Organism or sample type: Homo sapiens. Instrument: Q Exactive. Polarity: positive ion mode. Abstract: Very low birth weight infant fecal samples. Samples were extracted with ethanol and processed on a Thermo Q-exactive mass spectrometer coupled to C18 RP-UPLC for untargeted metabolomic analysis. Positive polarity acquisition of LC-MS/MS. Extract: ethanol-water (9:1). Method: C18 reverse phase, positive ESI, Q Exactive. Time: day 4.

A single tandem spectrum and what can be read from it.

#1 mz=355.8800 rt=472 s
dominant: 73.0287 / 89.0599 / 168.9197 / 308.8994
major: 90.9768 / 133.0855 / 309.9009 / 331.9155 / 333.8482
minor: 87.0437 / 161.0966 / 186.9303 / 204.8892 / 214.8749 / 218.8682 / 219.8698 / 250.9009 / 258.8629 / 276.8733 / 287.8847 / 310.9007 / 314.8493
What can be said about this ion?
Likely inorganic or metal-containing ion. Estimated probability 0.80.
